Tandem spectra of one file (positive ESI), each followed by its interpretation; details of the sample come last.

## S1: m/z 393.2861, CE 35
376.261 = 100 [C21H34N3O3+ (NH3 lost)]
112.896 = 9
57.070 = 7 [C4H9+]
176.875 = 6
302.188 = 5
365.350 = 5
101.931 = 5
75.102 = 4
144.912 = 4
Result: Tentatively CC(C)(C)C(=O)Nc1cc(NC(=O)C(C)(C)C)cc(NC(=O)C(C)(C)C)c1 or a related isomer (C21H33N3O3, [M+NH4]+). Likely class: Benzene and substituted derivatives. Estimated probability 0.51. RT 12.8 min.
Structure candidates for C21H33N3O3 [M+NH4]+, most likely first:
  CC(C)(C)C(=O)Nc1cc(NC(=O)C(C)(C)C)cc(NC(=O)C(C)(C)C)c1: 0.42
  not listed: 0.58

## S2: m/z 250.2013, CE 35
57.034 = 100 [C3H5O+]
59.050 = 50 [C3H7O+]
176.876 = 23
94.930 = 7
119.158 = 7
85.979 = 7
Result: Best ion formula, uncertain: C12H28NO4+. Estimated probability 0.67. RT 12.8 min.
Structure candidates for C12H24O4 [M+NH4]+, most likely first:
  C=CCOCC(C)OCC(C)OCC(C)O: 0.31
  2-[2-(2-prop-2-enoxypropoxy)propoxy]propan-1-ol, C=CCOC(C)COC(C)COC(C)CO: 0.05
  not listed: 0.64

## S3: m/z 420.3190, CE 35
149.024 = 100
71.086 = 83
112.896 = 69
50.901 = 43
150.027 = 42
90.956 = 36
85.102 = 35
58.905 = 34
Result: Composition C26H43O4+; not identified further. What was isolated is the M+1 isotope of that ion. RT 12.8 min.

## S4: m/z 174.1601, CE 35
100.076 = 100 [C5H10NO+ (C3H10N2 lost)]
174.161 = 35 [precursor]
139.176 = 12
156.150 = 12 [C8H18N3+ (H2O lost)]
75.882 = 10
Result: Ion C8H20N3O+, likely [M+H]+ of C8H19N3O; structure open. Likely class: Carboxylic acids and derivatives. Estimated probability 0.78. The spectrum may be mixed. RT 12.8 min.
Structure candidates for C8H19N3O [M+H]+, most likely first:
  N-[3-(3-aminopropylamino)propyl]acetamide, CC(=O)NCCCNCCCN: 0.15
  not listed: 0.85

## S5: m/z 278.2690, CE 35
59.050 = 100 [C3H7O+]
103.076 = 70 [C5H11O2+]
57.070 = 35 [C4H9+]
71.086 = 29 [C5H11+]
85.102 = 25 [C6H13+]
121.087 = 12 [C5H13O3+]
149.024 = 10
219.058 = 4
201.047 = 3
83.086 = 2
Result: Tentatively 1-[2-(2-methoxyethoxy)ethoxy]decane, CCCCCCCCCCOCCOCCOC or a related isomer (C15H32O3, [M+NH4]+). Likely class: Organooxygen compounds. Estimated probability 0.52. RT 12.8 min.
Structure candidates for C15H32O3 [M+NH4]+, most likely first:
  1-[2-(2-methoxyethoxy)ethoxy]decane, CCCCCCCCCCOCCOCCOC: 0.52
  2-(1-decoxypropan-2-yloxy)ethanol, CCCCCCCCCCOCC(C)OCCO: 0.04
  not listed: 0.44

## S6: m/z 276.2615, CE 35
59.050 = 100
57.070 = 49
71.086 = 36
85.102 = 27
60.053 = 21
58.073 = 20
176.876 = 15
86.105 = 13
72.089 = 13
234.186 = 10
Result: Ion C16H35O3+, likely [M+H]+ of C16H34O3; structure open. What was isolated is the M+1 isotope of that ion. Estimated probability 0.92. RT 12.8 min.

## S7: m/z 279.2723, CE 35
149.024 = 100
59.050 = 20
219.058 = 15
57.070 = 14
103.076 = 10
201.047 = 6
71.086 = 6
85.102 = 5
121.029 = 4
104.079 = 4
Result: Composition C15H36NO3+; not identified further. What was isolated is the M+1 isotope of that ion. The spectrum may be mixed. RT 12.8 min.

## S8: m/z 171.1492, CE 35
72.045 = 100 [C3H6NO+ (C6H13N lost)]
94.930 = 32
55.054 = 31 [C4H7+]
171.150 = 26 [precursor]
83.086 = 22 [C6H11+ (C3H8N2O lost)]
112.896 = 22
89.071 = 18 [C3H9N2O+ (C6H10 lost)]
157.803 = 14
69.884 = 14
162.178 = 13
Result: Ion C9H19N2O+, likely [M+H]+ of C9H18N2O; structure open. A better scan would help confirm this. Estimated probability 0.92. RT 12.9 min.
Structure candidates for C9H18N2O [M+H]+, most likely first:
  3-Cyclohexyl-1,1-dimethylurea, CN(C)C(=O)NC1CCCCC1: 0.42
  N,N,4,4,6-pentamethyl-5,6-dihydro-1,3-oxazin-2-amine, CC1CC(C)(C)N=C(N(C)C)O1: 0.03
  not listed: 0.55

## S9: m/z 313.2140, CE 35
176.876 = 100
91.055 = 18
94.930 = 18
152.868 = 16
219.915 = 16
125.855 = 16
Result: Composition C16H34KO3+; not identified further. This ion alone may not settle the call. Much of the strong signal is not assigned to this ion. RT 12.9 min.

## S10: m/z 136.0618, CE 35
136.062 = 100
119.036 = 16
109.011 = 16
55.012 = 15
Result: Composition C5H6N5+; not identified further. The spectrum may be mixed. RT 12.9 min.

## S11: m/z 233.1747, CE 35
57.034 = 100 [C3H5O+]
59.049 = 39 [C3H7O+]
210.780 = 10
52.903 = 9
115.029 = 7
Result: Best ion formula, uncertain: C12H25O4+. Estimated probability 0.83. RT 12.9 min.

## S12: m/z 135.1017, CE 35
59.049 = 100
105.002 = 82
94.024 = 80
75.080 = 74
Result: Ion C6H15O3+, likely [M+H]+ of C6H14O3; structure open. RT 12.9 min.

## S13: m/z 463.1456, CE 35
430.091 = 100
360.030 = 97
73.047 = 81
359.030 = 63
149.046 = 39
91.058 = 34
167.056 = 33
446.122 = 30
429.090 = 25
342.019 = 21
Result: Reads as siloxane background ion. Estimated probability 0.95. RT 12.9 min.

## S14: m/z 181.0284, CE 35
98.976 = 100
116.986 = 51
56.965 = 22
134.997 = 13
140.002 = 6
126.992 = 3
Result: Reads as inorganic or metal-containing ion. Estimated probability 0.80. RT 12.9 min.

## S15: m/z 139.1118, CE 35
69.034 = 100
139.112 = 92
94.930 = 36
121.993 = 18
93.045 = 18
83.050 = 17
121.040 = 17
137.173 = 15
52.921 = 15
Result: Composition C9H15O+; not identified further. A better scan would help confirm this. RT 12.9 min.

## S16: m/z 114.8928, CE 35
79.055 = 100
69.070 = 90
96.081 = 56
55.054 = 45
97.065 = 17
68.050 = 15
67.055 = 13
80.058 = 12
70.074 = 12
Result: Not annotated. The spectrum may be mixed. RT 12.9 min.

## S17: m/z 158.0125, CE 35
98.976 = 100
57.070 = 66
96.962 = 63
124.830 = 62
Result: Reads as inorganic or metal-containing ion. Estimated probability 0.65. RT 12.9 min.

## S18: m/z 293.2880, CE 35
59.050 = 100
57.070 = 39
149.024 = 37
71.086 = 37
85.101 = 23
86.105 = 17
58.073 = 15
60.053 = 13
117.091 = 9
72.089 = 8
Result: Ion C16H38NO3+, likely [M+NH4]+ of C16H34O3; structure open. What was isolated is the M+1 isotope of that ion. Estimated probability 0.89. RT 12.9 min.

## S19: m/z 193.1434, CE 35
59.050 = 100 [C3H7O+]
130.067 = 6
190.899 = 6
106.102 = 6
99.886 = 6
92.073 = 6
62.989 = 6
67.080 = 5
52.965 = 5
Result: Best ion formula, uncertain: C9H21O4+. Estimated probability 0.71. RT 12.9 min.

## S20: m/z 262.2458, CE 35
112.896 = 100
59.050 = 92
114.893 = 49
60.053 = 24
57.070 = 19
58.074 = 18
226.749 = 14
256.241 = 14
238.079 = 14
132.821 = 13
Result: Composition C15H33O3+; not identified further. What was isolated is the M+1 isotope of that ion. RT 12.9 min.

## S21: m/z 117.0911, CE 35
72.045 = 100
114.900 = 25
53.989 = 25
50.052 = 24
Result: Ion C6H13O2+, likely [M+H]+ of C6H12O2; structure open. Much of the strong signal is not assigned to this ion. RT 12.9 min.

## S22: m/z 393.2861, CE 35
376.261 = 100 [C21H34N3O3+ (NH3 lost)]
302.188 = 10 [C19H26O3+•]
112.896 = 6
293.187 = 6 [C16H25N2O3+]
57.070 = 6 [C4H9+]
288.079 = 5
229.017 = 5
176.876 = 5
187.041 = 5
106.874 = 4
Result: Best ion formula, uncertain: C21H37N4O3+. A better scan would help confirm this. Estimated probability 0.71. RT 12.9 min.

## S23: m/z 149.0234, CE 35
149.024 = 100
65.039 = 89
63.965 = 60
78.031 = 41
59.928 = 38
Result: Composition C8H5O3+; not identified further. RT 12.9 min.

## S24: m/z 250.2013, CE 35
57.034 = 100 [C3H5O+]
59.050 = 45 [C3H7O+]
176.876 = 25
157.123 = 14 [C9H17O2+ (C3H11NO2 lost)]
94.930 = 8
81.070 = 8 [C6H9+]
126.028 = 8
144.065 = 8
122.154 = 7
115.076 = 7 [C6H11O2+]
Result: Best ion formula, uncertain: C12H28NO4+. Estimated probability 0.67. RT 12.9 min.
Structure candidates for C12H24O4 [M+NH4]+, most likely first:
  C=CCOCC(C)OCC(C)OCC(C)O: 0.31
  2-[2-(2-prop-2-enoxypropoxy)propoxy]propan-1-ol, C=CCOC(C)COC(C)COC(C)CO: 0.05
  not listed: 0.64

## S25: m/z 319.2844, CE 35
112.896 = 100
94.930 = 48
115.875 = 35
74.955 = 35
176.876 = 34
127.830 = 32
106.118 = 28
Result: Best ion formula, uncertain: C18H39O4+. This ion alone may not settle the call. Much of the strong signal is not assigned to this ion. The spectrum may be mixed. RT 12.9 min.

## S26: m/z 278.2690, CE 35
59.050 = 100 [C3H7O+]
103.076 = 76 [C5H11O2+]
57.070 = 35 [C4H9+]
71.086 = 31 [C5H11+]
85.102 = 26 [C6H13+]
121.086 = 14 [C5H13O3+]
149.024 = 13
219.058 = 3
201.047 = 3
83.086 = 2
Result: Tentatively 1-[2-(2-methoxyethoxy)ethoxy]decane, CCCCCCCCCCOCCOCCOC or a related isomer (C15H32O3, [M+NH4]+). Likely class: Organooxygen compounds. Estimated probability 0.52. RT 12.9 min.
Structure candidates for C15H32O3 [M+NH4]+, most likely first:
  1-[2-(2-methoxyethoxy)ethoxy]decane, CCCCCCCCCCOCCOCCOC: 0.52
  2-(1-decoxypropan-2-yloxy)ethanol, CCCCCCCCCCOCC(C)OCCO: 0.04
  not listed: 0.44

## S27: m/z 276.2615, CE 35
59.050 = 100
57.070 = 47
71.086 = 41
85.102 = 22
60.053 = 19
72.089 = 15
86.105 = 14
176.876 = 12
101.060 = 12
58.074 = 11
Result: Ion C16H35O3+, likely [M+H]+ of C16H34O3; structure open. What was isolated is the M+1 isotope of that ion. Estimated probability 0.92. RT 12.9 min.

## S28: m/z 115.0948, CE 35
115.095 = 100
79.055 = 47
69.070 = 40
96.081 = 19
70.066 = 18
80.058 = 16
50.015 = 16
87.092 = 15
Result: Tentatively Caprolactam, OC1=NCCCCC1 (C6H11NO, [M+H]+). What was isolated is the M+1 isotope of that ion. Estimated probability 0.67. The spectrum may be mixed. RT 12.9 min.

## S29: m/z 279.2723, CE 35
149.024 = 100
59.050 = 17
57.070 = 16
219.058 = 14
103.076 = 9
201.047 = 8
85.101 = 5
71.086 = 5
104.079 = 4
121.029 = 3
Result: Composition C15H36NO3+; not identified further. What was isolated is the M+1 isotope of that ion. The spectrum may be mixed. RT 12.9 min.

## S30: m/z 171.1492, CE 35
72.045 = 100 [C3H6NO+ (C6H13N lost)]
171.150 = 39 [precursor]
112.896 = 32
89.071 = 27 [C3H9N2O+ (C6H10 lost)]
83.086 = 20 [C6H11+ (C3H8N2O lost)]
94.930 = 19
74.005 = 14
Result: Tentatively 3-Cyclohexyl-1,1-dimethylurea, CN(C)C(=O)NC1CCCCC1 (C9H18N2O, [M+H]+). Estimated probability 0.60. RT 12.9 min.
Structure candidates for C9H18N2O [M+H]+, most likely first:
  3-Cyclohexyl-1,1-dimethylurea, CN(C)C(=O)NC1CCCCC1: 0.60
  N,N,4,4,6-pentamethyl-5,6-dihydro-1,3-oxazin-2-amine, CC1CC(C)(C)N=C(N(C)C)O1: 0.05
  not listed: 0.35

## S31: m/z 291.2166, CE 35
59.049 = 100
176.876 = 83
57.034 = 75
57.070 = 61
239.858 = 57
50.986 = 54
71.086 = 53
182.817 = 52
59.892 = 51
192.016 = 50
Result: Best ion formula, uncertain: C15H31O5+. Much of the strong signal is not assigned to this ion. RT 12.9 min.

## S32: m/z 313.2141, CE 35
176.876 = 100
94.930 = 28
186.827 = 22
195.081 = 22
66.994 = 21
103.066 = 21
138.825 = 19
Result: Composition C16H34KO3+; not identified further. This ion alone may not settle the call. Much of the strong signal is not assigned to this ion. RT 12.9 min.

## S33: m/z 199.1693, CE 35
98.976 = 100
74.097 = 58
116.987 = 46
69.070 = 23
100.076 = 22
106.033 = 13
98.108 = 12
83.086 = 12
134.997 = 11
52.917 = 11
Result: Best ion formula, uncertain: C12H23O2+. Much of the strong signal is not assigned to this ion. The spectrum may be mixed. RT 12.9 min.

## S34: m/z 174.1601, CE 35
100.076 = 100 [C5H10NO+ (C3H10N2 lost)]
174.161 = 23 [precursor]
119.977 = 12
117.908 = 12
52.921 = 12
75.914 = 11
51.957 = 10
Result: Composition C8H20N3O+; not identified further. A better scan would help confirm this. Estimated probability 0.95. RT 12.9 min.
Structure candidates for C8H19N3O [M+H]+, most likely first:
  N-[2-[2-aminoethyl(methyl)amino]ethyl]-N-methylacetamide, CC(=O)N(C)CCN(C)CCN: 0.09
  N-[3-(3-aminopropylamino)propyl]acetamide, CC(=O)NCCCNCCCN: 0.03
  not listed: 0.88

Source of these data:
Organism or sample type: Vibrio cholerae
Acquired on: Thermo Fusion Orbitrap
Sample: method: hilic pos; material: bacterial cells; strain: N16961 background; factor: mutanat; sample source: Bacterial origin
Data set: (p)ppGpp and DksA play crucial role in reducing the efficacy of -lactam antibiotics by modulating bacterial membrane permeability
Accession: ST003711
